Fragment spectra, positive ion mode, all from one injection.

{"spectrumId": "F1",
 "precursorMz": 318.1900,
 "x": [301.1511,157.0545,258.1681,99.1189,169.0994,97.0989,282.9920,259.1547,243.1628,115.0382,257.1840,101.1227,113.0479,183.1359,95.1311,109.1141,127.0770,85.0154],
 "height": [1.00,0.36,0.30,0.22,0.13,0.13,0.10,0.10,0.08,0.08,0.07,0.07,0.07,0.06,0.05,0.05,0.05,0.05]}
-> Composition C15H28NO6+; not identified further. This scan alone may not settle the call. It comes off at 3.5 min.

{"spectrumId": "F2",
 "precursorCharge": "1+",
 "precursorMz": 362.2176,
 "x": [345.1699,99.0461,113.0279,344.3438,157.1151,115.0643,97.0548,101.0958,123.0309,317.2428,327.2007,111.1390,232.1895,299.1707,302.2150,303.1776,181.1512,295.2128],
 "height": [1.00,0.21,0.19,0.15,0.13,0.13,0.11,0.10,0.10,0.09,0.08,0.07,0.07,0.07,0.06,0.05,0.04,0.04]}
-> Composition C17H32NO7+; not identified further. This scan alone may not settle the call. Some main peaks are unassigned, so the spectrum may be mixed. It comes off at 3.5 min.

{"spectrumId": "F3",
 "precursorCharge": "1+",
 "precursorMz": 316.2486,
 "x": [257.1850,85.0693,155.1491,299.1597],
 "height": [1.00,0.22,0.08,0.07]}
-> Composition C17H34NO4+; not identified further. This scan alone may not settle the call. Some main peaks are unassigned, so the spectrum may be mixed. It comes off at 3.4 min.

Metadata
Mass spectrometer: LTQ Velos ETD
Study design: Plasma lipidomics (LC-MS/MS) and metabolomics of patients with undiagnosed diseases and their family members, compared with a reference population of healthy individuals. Runs include blanks and NIST plasma and pooled QC samples across batches.
Preparation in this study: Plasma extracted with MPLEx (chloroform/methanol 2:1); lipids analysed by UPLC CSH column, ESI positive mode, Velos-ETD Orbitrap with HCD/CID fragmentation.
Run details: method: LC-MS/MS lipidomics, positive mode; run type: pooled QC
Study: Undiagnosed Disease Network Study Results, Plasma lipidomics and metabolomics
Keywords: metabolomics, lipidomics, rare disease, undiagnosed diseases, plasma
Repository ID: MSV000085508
